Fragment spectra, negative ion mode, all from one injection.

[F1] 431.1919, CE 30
59.0139:100[C2H3O2-] 71.1395:24 127.2917:23 143.0717:29[C7H11O3-] 143.7299:23 284.2899:23
Interpretation: Ion formula probably C20H31O10-. Estimated probability 0.85. The spectrum may be mixed. Eluted at 943 s.

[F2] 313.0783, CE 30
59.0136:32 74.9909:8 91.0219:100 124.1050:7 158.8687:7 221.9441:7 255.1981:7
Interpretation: Tentative formulas, best first: C11H21O6S2-, score 0.62. If right, neutral C11H22O6S2, [M-H]-. If C11H21O6S2-: fragments: 91.0219 C3H7OS-, 74.9909 C2H3OS-, 59.0136 C2H3O2-. The spectrum may be mixed. Eluted at 943 s.

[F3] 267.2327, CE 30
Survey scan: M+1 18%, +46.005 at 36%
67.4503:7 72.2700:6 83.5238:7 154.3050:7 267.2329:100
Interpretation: Ion formula probably C17H31O2-. This scan alone may not settle the call. Eluted at 944 s.

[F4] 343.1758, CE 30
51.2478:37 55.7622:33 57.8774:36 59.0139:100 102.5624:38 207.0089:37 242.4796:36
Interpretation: Composition C17H27O7-; not identified further. This scan alone may not settle the call. Much of the strong signal is not assigned to this ion. The spectrum may be mixed. Eluted at 943 s.

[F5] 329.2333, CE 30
59.0139:100[C2H3O2-] 87.0089:23[C3H3O3-] 97.0661:20[C6H9O-] 143.0723:40[C7H11O3-] 278.9631:20
Interpretation: Ion formula probably C18H33O5-. This scan alone may not settle the call. Estimated probability 0.84. The spectrum may be mixed. Eluted at 944 s.

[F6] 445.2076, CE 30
59.0139:100[C2H3O2-] 87.0092:32[C3H3O3-] 299.9510:24
Interpretation: Ion formula probably C21H33O10-. Another ion of the same compound would help confirm this. Estimated probability 0.88. The spectrum may be mixed. Eluted at 943 s.

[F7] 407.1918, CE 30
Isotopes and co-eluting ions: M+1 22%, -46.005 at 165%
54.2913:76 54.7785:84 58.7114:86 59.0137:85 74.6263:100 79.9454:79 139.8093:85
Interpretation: Composition C18H31O10-; not identified further. This scan alone may not settle the call. Much of the strong signal is not assigned to this ion. Eluted at 943 s.

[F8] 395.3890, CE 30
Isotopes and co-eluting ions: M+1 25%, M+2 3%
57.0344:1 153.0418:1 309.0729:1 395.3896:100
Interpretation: Ion formula probably C26H51O2-. Eluted at 944 s.

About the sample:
Sample origin: Caenorhabditis elegans
MS platform: Thermo Orbitrap ID-X Tribrid
Sample: time: day 1 adult; method: negative mode lipidomics, C18; material: whole worms (day 1 adults); genotype: osm-8(dr170) mutant; medium: NGM plates with OP50, 51 mM NaCl; chromatography: Reversed phase; Thermo Accucore Vanquish C18+ UHPLC (100 x 2.1mm, 1.5um)
Dataset: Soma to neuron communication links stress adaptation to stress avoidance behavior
